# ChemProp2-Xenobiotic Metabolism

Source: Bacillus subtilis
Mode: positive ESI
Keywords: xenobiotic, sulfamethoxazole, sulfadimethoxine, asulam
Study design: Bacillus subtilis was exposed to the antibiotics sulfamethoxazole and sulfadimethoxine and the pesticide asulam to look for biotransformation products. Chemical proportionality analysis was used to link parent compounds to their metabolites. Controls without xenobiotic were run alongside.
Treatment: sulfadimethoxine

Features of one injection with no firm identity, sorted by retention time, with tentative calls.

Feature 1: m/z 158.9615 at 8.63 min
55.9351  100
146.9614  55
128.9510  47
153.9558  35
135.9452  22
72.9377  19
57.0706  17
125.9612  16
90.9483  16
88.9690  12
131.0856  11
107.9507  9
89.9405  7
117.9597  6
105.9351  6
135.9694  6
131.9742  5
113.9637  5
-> Reads as inorganic or metal-containing ion. Estimated probability 0.80.

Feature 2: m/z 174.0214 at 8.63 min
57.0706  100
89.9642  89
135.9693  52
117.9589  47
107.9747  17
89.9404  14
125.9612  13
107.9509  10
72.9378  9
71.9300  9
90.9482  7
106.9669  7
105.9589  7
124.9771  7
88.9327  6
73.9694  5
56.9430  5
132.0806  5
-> Reads as inorganic or metal-containing ion. Estimated probability 0.80.

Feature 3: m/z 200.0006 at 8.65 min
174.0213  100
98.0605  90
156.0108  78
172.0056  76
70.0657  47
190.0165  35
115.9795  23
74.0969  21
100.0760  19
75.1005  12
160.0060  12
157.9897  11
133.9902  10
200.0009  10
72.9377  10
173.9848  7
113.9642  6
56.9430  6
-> Likely iron adduct ion: FeC6H10NO3+. Estimated probability 0.94.

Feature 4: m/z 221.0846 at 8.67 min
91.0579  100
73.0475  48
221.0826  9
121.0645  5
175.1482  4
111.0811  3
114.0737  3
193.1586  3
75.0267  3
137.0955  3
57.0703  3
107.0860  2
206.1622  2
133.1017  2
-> Reads as metal adduct ion. This scan alone may not settle the call. Estimated probability 0.95.

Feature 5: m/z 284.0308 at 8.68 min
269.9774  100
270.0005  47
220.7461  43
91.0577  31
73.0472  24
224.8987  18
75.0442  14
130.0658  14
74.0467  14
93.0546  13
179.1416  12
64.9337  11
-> Reads as inorganic or metal-containing ion. This scan alone may not settle the call. Estimated probability 0.72.

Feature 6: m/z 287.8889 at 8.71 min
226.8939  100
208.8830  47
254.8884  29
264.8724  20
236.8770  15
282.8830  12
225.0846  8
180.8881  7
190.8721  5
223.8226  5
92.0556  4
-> Reads as inorganic or metal-containing ion. Estimated probability 0.80.

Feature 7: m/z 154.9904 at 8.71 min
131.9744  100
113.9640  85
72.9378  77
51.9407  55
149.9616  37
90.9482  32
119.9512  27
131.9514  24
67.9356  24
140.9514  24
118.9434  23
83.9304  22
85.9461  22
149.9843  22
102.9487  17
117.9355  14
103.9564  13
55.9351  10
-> Reads as inorganic or metal-containing ion. Estimated probability 0.80.

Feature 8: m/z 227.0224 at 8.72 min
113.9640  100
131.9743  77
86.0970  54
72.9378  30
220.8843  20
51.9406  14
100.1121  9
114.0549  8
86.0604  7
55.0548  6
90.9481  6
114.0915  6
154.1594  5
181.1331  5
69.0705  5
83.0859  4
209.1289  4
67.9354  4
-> Reads as inorganic or metal-containing ion. This scan alone may not settle the call. Estimated probability 0.78.

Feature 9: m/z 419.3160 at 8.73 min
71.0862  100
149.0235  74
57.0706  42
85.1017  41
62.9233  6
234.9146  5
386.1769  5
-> Likely formula C26H42O4 ([M+H]+, ion C26H43O4+). Class: Benzene and substituted derivatives. Estimated probability 0.97.
Peak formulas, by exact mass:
57.0706 = C4H9+
71.0862 = C5H11+
85.1017 = C6H13+
149.0235 = C8H5O3+
Structure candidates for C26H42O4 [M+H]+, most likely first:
Diisononyl phthalate, CC(C)CCCCCCOC(=O)c1ccccc1C(=O)OCCCCCCC(C)C, p=30%
Bis(3,5,5-trimethylhexyl) phthalate, CC(CCOC(=O)c1ccccc1C(=O)OCCC(C)CC(C)(C)C)CC(C)(C)C, p=5%
bis(2,4-dimethylheptyl) benzene-1,2-dicarboxylate, CCCC(C)CC(C)COC(=O)c1ccccc1C(=O)OCC(C)CC(C)CCC, p=3%
none of these, p=62%

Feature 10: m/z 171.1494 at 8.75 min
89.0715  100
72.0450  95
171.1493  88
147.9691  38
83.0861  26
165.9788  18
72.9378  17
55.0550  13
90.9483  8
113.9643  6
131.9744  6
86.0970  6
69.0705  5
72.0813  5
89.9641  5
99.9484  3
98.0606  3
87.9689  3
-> [M+H]+ of C9H18N2O; best candidate, uncertain: 3-Cyclohexyl-1,1-dimethylurea, CN(C)C(=O)NC1CCCCC1. Estimated probability 0.57.
Peak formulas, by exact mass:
55.0550 = C4H7+ loss of C5H12N2O
69.0705 = C5H9+ loss of C4H10N2O
72.0450 = C3H6NO+ loss of C6H13N
72.0813 = C4H10N+ loss of C5H9NO
83.0861 = C6H11+ loss of C3H8N2O
86.0970 = C5H12N+ loss of C4H7NO
89.0715 = C3H9N2O+ loss of C6H10
171.1493 = C9H19N2O+ (precursor)
Structure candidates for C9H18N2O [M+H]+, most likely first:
3-Cyclohexyl-1,1-dimethylurea, CN(C)C(=O)NC1CCCCC1, p=57%
none of these, p=43%

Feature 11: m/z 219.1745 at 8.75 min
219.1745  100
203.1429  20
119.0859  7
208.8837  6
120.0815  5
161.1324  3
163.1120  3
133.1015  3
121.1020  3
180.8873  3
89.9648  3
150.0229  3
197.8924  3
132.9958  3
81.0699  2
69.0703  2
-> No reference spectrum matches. Candidate ion formulas, none certain: C15H23O+ (score 0.72, explains 51%). If C15H23O+: peaks explained: 203.1429 C14H19O+, 163.1120 C11H15O+, 161.1324 C12H17+, 133.1015 C10H13+, 121.1020 C9H13+, 119.0859 C9H11+, 81.0699 C6H9+, 69.0703 C5H9+. Mass differences fit C4H8 to 163.1120.

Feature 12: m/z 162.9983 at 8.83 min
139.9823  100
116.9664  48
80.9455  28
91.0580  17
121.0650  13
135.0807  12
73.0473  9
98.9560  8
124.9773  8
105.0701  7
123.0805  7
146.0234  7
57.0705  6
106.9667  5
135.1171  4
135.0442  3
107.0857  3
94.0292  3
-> Reads as inorganic or metal-containing ion. Estimated probability 0.80.

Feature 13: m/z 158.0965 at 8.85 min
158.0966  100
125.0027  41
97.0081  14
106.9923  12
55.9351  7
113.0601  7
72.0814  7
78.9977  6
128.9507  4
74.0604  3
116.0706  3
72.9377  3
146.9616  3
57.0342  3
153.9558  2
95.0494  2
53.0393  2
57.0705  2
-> Ion formula probably C11H12N+. May be an in-source fragment.

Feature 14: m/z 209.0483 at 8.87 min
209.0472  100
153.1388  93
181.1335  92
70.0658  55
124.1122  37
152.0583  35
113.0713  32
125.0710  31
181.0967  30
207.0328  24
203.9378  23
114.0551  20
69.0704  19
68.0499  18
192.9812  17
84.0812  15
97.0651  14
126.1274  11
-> Reads as siloxane background ion. This scan alone may not settle the call. Estimated probability 0.93.

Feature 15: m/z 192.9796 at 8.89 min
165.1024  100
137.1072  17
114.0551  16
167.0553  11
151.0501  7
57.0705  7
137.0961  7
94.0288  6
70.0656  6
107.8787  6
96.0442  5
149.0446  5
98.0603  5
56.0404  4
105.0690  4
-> Reads as inorganic or metal-containing ion. This scan alone may not settle the call. Estimated probability 0.78.

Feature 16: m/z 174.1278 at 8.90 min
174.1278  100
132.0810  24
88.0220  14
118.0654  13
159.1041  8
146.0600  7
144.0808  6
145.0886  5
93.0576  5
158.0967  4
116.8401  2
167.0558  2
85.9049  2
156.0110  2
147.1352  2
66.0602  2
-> Tentatively 2,2,4-Trimethyl-1,2-dihydroquinoline, CC1=CC(C)(C)Nc2ccccc21 or a related isomer (C12H15N, [M+H]+). Estimated probability 0.68.
Peak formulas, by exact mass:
93.0576 = C6H7N+•
118.0654 = C8H8N+ loss of C4H8
132.0810 = C9H10N+ loss of C3H6
144.0808 = C10H10N+ loss of C2H6
145.0886 = C10H11N+•
158.0967 = C11H12N+ loss of CH4
159.1041 = C11H13N+•
174.1278 = C12H16N+ (precursor)
Structure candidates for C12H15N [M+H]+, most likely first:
2,2,4-Trimethyl-1,2-dihydroquinoline, CC1=CC(C)(C)Nc2ccccc21, p=40%
none of these, p=60%

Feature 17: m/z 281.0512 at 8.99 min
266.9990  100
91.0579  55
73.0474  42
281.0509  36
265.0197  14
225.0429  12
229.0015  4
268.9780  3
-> Reads as siloxane background ion. Estimated probability 0.95.
